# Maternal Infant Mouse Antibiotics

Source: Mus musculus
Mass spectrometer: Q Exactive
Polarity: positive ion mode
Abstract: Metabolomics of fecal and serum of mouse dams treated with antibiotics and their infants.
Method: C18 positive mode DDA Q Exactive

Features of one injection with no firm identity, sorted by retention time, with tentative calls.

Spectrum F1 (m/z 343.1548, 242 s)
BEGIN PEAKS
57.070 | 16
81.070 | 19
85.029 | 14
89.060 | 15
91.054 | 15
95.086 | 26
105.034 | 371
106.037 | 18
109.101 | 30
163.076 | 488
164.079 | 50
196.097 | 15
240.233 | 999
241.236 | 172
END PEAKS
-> The ion is C20H23O5+. This scan alone may not settle the call. Some main peaks are unassigned, so the spectrum may be mixed.

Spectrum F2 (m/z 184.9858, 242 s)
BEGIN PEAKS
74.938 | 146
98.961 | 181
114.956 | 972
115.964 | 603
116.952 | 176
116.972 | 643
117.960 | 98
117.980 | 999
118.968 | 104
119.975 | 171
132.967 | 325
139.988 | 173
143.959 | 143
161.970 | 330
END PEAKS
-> Reads as inorganic or metal-containing ion.

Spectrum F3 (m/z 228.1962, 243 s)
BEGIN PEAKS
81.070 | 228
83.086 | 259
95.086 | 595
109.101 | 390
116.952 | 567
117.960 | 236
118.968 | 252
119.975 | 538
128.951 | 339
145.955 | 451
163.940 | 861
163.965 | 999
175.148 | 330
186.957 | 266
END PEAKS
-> The ion is C13H26NO2+. This scan alone may not settle the call. Some main peaks are unassigned, so the spectrum may be mixed.

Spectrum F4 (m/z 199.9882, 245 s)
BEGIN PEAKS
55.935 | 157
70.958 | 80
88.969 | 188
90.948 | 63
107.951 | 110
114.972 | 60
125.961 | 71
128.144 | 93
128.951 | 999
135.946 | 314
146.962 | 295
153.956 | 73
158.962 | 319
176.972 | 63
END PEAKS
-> Reads as inorganic or metal-containing ion.

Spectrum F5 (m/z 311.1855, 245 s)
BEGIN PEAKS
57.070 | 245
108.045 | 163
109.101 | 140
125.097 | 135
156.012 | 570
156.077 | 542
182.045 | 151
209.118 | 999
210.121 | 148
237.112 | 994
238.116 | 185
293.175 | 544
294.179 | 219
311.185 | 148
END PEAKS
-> Tentative composition C17H27O5+.
Assigned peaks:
- 311.185 precursor
- 293.175 C17H25O4+ (H2O lost)
- 237.112 C13H17O4+ (C4H10O lost)
- 209.118 C12H17O3+
- 125.097 C8H13O+
- 109.101 C8H13+
- 57.070 C4H9+

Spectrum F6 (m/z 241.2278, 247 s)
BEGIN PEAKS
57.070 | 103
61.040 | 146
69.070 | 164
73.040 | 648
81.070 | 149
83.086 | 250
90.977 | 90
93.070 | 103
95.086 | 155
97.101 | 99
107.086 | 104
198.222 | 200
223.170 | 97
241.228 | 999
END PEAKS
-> Ion C14H29N2O+, likely [M+H]+ of C14H28N2O; structure open.
Assigned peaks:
- 241.228 precursor
- 198.222 C13H28N+ (HNCO lost)
- 107.086 C8H11+
- 97.101 C7H13+
- 95.086 C7H11+
- 93.070 C7H9+
- 83.086 C6H11+
- 81.070 C6H9+
- 73.040 C2H5N2O+
- 69.070 C5H9+
- 57.070 C4H9+

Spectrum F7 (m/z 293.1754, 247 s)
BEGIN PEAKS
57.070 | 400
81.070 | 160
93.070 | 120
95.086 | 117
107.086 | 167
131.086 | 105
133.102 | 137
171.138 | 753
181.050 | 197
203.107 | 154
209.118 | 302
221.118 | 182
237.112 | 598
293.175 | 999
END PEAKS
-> Ion C17H25O4+, likely [M+H]+ of C17H24O4; structure open.
Assigned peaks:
- 293.175 precursor
- 237.112 C13H17O4+ (C4H8 lost)
- 221.118 C13H17O3+ (C4H8O lost)
- 209.118 C12H17O3+ (C5H8O lost)
- 203.107 C13H15O2+ (C4H10O2 lost)
- 181.050 C9H9O4+
- 171.138 C10H19O2+
- 133.102 C10H13+
- 131.086 C10H11+
- 107.086 C8H11+
- 95.086 C7H11+
- 93.070 C7H9+
- 81.070 C6H9+
- 57.070 C4H9+

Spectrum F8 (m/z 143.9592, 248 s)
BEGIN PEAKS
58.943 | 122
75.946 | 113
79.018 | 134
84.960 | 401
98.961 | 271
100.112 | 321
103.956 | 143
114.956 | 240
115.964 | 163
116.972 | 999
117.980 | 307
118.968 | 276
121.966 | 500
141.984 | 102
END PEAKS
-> Reads as inorganic or metal-containing ion.

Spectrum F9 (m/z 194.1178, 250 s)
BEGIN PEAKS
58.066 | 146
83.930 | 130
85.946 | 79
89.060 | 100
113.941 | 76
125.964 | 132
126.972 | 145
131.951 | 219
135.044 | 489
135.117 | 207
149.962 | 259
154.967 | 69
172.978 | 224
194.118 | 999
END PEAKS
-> Tentative composition C11H16NO2+. This scan alone may not settle the call.

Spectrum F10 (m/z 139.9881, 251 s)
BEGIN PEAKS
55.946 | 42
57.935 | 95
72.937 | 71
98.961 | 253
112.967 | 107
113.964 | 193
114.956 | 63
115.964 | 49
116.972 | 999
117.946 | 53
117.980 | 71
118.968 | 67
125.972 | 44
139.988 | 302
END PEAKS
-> Reads as inorganic or metal-containing ion.

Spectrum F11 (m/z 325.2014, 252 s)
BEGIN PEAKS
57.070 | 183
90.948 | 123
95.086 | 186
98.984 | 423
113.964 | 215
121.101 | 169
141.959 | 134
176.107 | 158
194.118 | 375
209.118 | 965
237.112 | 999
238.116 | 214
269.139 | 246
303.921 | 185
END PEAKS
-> The ion is C18H29O5+. This scan alone may not settle the call.
Assigned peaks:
- 269.139 C14H21O5+ (C4H8 lost)
- 237.112 C13H17O4+ (C5H12O lost)
- 209.118 C12H17O3+
- 121.101 C9H13+
- 95.086 C7H11+
- 57.070 C4H9+

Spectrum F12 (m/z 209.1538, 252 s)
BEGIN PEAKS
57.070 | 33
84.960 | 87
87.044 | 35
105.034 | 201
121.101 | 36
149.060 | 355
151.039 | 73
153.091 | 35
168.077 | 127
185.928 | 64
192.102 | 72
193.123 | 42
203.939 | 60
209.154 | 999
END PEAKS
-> Tentative composition C13H21O2+. This scan alone may not settle the call.

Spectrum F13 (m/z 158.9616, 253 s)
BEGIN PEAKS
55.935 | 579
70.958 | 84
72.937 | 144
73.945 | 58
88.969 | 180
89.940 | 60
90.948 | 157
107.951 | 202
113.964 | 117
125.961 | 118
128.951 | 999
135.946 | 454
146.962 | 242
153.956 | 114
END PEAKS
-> Reads as inorganic or metal-containing ion.

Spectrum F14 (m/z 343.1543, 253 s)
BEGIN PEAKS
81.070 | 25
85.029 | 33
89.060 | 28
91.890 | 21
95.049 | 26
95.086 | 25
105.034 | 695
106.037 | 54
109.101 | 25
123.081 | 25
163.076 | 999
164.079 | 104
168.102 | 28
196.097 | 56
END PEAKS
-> Tentatively Di(propylene glycol) dibenzoate, CC(COCC(C)OC(=O)c1ccccc1)OC(=O)c1ccccc1 (C20H22O5, [M+H]+). Class: Benzene and substituted derivatives.
Ranked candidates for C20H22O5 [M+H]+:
- Di(propylene glycol) dibenzoate, CC(COCC(C)OC(=O)c1ccccc1)OC(=O)c1ccccc1 0.60
- 2-(2-benzoyloxypropoxy)propyl benzoate, CC(COC(=O)c1ccccc1)OCC(C)OC(=O)c1ccccc1 0.11
- 3-(3-benzoyloxypropoxy)propyl benzoate, O=C(OCCCOCCCOC(=O)c1ccccc1)c1ccccc1 0.10
- 2-(1-benzoyloxypropan-2-yloxy)propyl benzoate, CC(COC(=O)c1ccccc1)OC(C)COC(=O)c1ccccc1 0.09
- not listed 0.10
Assigned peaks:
- 163.076 C10H11O2+
- 105.034 C7H5O+

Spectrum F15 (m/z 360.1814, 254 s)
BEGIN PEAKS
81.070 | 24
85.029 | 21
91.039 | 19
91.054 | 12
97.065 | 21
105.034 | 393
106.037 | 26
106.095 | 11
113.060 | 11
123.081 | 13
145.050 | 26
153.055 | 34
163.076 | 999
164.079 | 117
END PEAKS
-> Tentatively Di(propylene glycol) dibenzoate, CC(COCC(C)OC(=O)c1ccccc1)OC(=O)c1ccccc1 (C20H22O5, [M+NH4]+). Class: Benzene and substituted derivatives.
Ranked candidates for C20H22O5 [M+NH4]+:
- Di(propylene glycol) dibenzoate, CC(COCC(C)OC(=O)c1ccccc1)OC(=O)c1ccccc1 0.63
- 2-(2-benzoyloxypropoxy)propyl benzoate, CC(COC(=O)c1ccccc1)OCC(C)OC(=O)c1ccccc1 0.14
- 2-(1-benzoyloxypropan-2-yloxy)propyl benzoate, CC(COC(=O)c1ccccc1)OC(C)COC(=O)c1ccccc1 0.06
- 3-(3-benzoyloxypropoxy)propyl benzoate, O=C(OCCCOCCCOC(=O)c1ccccc1)c1ccccc1 0.04
- not listed 0.13
Assigned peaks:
- 163.076 C10H11O2+
- 105.034 C7H5O+

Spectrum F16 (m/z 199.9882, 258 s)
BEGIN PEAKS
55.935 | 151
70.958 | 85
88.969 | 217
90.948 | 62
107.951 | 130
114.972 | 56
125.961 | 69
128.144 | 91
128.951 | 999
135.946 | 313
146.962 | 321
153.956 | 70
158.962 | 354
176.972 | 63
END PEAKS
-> Reads as inorganic or metal-containing ion.

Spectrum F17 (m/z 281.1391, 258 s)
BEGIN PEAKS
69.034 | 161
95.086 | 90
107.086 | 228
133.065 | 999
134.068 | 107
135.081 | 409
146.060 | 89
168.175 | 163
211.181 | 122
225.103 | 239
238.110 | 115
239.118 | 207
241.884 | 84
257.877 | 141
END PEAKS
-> Tentative composition C15H21O5+. This scan alone may not settle the call.
Assigned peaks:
- 135.081 C9H11O+
- 133.065 C9H9O+
- 107.086 C8H11+
- 95.086 C7H11+
- 69.034 C4H5O+

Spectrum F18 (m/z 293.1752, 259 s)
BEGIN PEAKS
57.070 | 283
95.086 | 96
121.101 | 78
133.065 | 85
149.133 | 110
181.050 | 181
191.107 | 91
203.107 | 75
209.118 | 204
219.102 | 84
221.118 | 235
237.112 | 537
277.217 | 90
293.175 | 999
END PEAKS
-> Ion C17H25O4+, likely [M+H]+ of C17H24O4; structure open.
Assigned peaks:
- 293.175 precursor
- 237.112 C13H17O4+ (C4H8 lost)
- 221.118 C13H17O3+ (C4H8O lost)
- 219.102 C13H15O3+ (C4H10O lost)
- 209.118 C12H17O3+ (C5H8O lost)
- 203.107 C13H15O2+ (C4H10O2 lost)
- 191.107 C12H15O2+
- 181.050 C9H9O4+
- 149.133 C11H17+
- 133.065 C9H9O+
- 121.101 C9H13+
- 95.086 C7H11+
- 57.070 C4H9+

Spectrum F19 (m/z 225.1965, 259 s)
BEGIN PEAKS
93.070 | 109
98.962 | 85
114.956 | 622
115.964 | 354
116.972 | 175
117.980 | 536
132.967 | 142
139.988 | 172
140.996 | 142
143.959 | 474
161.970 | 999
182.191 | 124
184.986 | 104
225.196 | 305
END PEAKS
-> The ion is C13H25N2O+. This scan alone may not settle the call. Some main peaks are unassigned, so the spectrum may be mixed.

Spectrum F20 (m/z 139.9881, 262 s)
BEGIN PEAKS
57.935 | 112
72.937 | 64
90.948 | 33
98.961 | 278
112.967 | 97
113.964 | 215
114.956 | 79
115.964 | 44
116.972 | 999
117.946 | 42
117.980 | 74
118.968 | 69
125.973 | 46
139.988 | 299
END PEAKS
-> Reads as inorganic or metal-containing ion.

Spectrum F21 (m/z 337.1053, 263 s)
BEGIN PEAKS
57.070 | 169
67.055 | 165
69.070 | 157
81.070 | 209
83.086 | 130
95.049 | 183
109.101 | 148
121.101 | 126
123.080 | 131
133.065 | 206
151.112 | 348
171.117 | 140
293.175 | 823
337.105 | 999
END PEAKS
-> Tentative composition C18H18NaO5+. This scan alone may not settle the call.
Assigned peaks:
- 337.105 precursor
- 171.117 C13H15+
- 151.112 C10H15O+
- 133.065 C9H9O+
- 123.080 C8H11O+
- 121.101 C9H13+
- 109.101 C8H13+
- 95.049 C6H7O+
- 83.086 C6H11+
- 81.070 C6H9+
- 69.070 C5H9+
- 67.055 C5H7+
- 57.070 C4H9+

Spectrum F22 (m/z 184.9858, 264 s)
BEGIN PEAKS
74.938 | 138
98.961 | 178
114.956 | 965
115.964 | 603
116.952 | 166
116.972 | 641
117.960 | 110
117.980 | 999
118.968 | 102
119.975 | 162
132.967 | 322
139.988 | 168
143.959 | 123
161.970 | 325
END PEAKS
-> Reads as inorganic or metal-containing ion.

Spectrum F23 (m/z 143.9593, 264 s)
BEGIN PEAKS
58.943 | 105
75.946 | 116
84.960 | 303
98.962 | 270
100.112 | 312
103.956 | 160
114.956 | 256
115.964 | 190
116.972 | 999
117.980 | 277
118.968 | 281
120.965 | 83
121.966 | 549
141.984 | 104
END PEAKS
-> Reads as inorganic or metal-containing ion.

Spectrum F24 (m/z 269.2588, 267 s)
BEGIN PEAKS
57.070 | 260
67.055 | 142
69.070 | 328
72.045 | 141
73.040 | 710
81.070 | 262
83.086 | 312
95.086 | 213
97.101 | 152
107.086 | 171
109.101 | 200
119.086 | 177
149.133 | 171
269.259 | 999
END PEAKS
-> Ion C16H33N2O+, likely [M+H]+ of C16H32N2O; structure open.
Assigned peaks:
- 269.259 precursor
- 119.086 C9H11+
- 109.101 C8H13+
- 107.086 C8H11+
- 97.101 C7H13+
- 95.086 C7H11+
- 83.086 C6H11+
- 81.070 C6H9+
- 73.040 C2H5N2O+
- 72.045 C3H6NO+
- 69.070 C5H9+
- 67.055 C5H7+
- 57.070 C4H9+

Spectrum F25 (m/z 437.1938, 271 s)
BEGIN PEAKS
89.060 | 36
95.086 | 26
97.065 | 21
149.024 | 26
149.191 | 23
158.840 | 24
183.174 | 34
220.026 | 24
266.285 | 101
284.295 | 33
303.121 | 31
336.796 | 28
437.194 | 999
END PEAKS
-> Tentative composition C24H30NaO6+.

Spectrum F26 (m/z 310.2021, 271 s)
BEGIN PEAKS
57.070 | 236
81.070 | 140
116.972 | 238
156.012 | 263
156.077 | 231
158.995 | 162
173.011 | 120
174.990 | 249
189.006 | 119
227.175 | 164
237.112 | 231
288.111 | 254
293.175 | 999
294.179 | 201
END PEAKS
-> Ion C17H28NO4+, likely [M+NH4]+ of C17H24O4; structure open. Some main peaks are unassigned, so the spectrum may be mixed.

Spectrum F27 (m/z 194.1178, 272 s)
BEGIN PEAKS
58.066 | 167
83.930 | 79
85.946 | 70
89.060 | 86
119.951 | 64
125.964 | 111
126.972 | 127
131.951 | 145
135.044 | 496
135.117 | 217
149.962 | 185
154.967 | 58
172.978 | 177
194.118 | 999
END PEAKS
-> The ion is C11H16NO2+. This scan alone may not settle the call.

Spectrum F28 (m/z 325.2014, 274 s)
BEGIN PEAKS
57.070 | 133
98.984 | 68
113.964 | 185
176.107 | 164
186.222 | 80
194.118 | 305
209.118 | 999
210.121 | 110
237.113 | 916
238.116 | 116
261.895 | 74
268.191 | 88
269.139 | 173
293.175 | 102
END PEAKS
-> Ion C18H29O5+, likely [M+H]+ of C18H28O5; structure open. This scan alone may not settle the call.
Assigned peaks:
- 293.175 C17H25O4+ (CH4O lost)
- 269.139 C14H21O5+ (C4H8 lost)
- 237.113 C13H17O4+ (C5H12O lost)
- 209.118 C12H17O3+
- 57.070 C4H9+

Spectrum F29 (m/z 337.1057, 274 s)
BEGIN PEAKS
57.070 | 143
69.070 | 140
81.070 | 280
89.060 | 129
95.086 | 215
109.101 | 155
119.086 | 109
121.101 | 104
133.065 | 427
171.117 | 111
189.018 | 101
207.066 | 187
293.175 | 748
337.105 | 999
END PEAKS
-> Tentative composition C18H18NaO5+. This scan alone may not settle the call.
Assigned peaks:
- 337.105 precursor
- 207.066 C11H11O4+
- 171.117 C13H15+
- 133.065 C9H9O+
- 121.101 C9H13+
- 119.086 C9H11+
- 109.101 C8H13+
- 95.086 C7H11+
- 81.070 C6H9+
- 69.070 C5H9+
- 57.070 C4H9+
